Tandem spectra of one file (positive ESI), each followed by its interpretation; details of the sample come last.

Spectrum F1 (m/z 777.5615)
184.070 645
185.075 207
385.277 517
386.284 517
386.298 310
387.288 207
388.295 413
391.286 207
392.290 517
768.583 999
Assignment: The ion is C45H79NO7P+. Likely class: Glycerophospholipids. What was isolated is the M+1 isotope of that ion. Estimated probability 0.90. RT 139 s.

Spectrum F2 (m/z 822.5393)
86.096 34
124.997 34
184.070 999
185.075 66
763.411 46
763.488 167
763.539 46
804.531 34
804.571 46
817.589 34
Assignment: Ion formula probably C44H82KNO8P+. This ion alone may not settle the call. The spectrum may be mixed. RT 142 s.

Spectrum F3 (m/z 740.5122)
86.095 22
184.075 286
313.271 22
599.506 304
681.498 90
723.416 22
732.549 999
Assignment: Ion formula probably C41H73NO8P+. What was isolated is the M+2 isotope of that ion. The spectrum may be mixed. RT 145 s.

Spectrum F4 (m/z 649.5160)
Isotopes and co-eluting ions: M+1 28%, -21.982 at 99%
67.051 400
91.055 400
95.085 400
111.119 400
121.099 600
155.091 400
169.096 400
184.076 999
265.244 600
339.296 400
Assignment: Small ions: 95.085 C7H11+, 91.055 C7H7+. Commonly read as 91.055 (benzyl or tropylium), though other structures fit. RT 144 s.

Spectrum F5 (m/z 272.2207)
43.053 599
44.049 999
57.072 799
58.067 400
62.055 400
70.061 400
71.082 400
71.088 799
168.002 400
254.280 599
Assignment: Ion formula probably C15H30NO3+. Much of the strong signal is not assigned to this ion. The spectrum may be mixed. RT 133 s.

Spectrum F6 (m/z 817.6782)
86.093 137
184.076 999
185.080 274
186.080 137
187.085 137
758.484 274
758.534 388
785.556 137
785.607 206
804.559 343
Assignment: C46H94N2O7P+; most likely C46H90NO7P as [M+NH4]+. No structure assigned. RT 142 s.

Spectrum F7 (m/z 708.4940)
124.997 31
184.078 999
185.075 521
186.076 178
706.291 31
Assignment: Ion formula probably C40H71NO7P+. This ion alone may not settle the call. Much of the strong signal is not assigned to this ion. RT 131 s.

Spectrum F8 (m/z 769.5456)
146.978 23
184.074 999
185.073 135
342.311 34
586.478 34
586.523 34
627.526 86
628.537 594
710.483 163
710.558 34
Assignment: C42H78N2O8P+; most likely C42H74NO8P as [M+NH4]+. No structure assigned. Estimated probability 0.74. RT 144 s.

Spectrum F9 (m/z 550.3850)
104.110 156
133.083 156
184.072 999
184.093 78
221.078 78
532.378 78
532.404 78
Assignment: Likely the lipid LPC 20:1 (C28H56NO7P, [M+H]+). This scan alone may not settle the call. Estimated probability 0.87. The spectrum may be mixed. RT 135 s.
Peaks:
  184.072 C5H15NO4P+
  532.378 C28H55NO6P+ (loss of H2O)

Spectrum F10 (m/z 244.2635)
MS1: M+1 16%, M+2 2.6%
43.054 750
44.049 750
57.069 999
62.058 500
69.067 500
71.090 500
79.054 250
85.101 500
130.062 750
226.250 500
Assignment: Ion formula probably C15H34NO+. RT 137 s.

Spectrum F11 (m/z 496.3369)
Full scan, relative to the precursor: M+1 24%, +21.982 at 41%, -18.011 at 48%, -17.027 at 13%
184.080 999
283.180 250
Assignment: Ion formula probably C24H51NO7P+. This scan alone may not settle the call. RT 130 s.

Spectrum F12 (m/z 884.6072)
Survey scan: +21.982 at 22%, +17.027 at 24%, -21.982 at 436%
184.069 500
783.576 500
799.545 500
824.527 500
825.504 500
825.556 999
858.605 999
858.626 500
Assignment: Ion formula probably C50H88NNaO8P+. This ion alone may not settle the call. RT 138 s.

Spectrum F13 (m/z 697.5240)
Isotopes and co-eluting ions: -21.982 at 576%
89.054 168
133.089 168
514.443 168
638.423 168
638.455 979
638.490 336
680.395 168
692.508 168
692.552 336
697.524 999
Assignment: A weak lead: SM 32:1;O2, C37H75N2O6P, [M+Na]+. Estimated probability 0.59. RT 128 s.
Peaks:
  638.455 C34H66NNaO6P+ (loss of C3H9N)
  697.524 precursor

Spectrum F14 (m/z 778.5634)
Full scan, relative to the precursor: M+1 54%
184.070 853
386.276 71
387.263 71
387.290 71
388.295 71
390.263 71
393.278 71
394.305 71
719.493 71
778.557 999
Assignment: Ion formula probably C45H79NO7P+. What was isolated is the M+2 isotope of that ion. RT 139 s.

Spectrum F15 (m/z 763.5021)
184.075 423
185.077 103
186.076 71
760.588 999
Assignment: Ion formula probably C41H74NNaO8P+. What was isolated is the M+1 isotope of that ion. RT 145 s.

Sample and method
Sample origin: Homo sapiens
Acquired on: ABI Sciex 6600 TripleTOF
Sample: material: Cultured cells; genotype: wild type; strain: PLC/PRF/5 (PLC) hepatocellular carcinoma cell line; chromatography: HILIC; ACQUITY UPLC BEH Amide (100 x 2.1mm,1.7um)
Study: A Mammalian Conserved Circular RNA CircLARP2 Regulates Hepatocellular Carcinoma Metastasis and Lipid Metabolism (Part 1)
